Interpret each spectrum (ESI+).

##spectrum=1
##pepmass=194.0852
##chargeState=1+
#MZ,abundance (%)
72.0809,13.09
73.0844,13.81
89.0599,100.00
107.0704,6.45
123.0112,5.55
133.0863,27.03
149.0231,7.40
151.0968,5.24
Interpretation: Tentative composition C7H16NO3S+. Confidence 0.73. Eluted at 1178 s. Collision energy 40.
Peak formulas, by exact mass: 133.0863 = C6H13O3+ (CH3NS lost); 123.0112 = C3H7O3S+ (C4H9N lost); 107.0704 = C4H11O3+ (C3H5NS lost); 89.0599 = C4H9O2+ (C3H7NOS lost); 72.0809 = C4H10N+ (C3H6O3S lost)

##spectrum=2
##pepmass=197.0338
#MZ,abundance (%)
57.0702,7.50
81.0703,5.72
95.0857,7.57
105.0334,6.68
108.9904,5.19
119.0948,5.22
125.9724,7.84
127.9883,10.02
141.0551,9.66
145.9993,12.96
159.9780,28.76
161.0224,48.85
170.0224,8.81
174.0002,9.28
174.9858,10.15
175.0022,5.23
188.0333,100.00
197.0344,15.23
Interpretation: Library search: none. Formula: undetermined. By mass alone: 105.0334 C7H5O+. Eluted at 1177 s. Collision energy 40.

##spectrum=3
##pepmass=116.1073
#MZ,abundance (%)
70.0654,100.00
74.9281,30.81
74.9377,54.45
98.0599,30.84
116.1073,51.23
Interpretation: The ion is C6H14NO+. The spectrum may be mixed. Eluted at 1178 s. Collision energy 40.

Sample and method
Acquired on: Thermo Q Exactive HF-X Orbitrap
Method: positive ion data-dependent MS/MS
Run type: pooled QC
Run details: chromatography: HILIC; SeQuant ZIC- pHILIC (150 x 2.1mm,5um); material: Blood (serum)
Title: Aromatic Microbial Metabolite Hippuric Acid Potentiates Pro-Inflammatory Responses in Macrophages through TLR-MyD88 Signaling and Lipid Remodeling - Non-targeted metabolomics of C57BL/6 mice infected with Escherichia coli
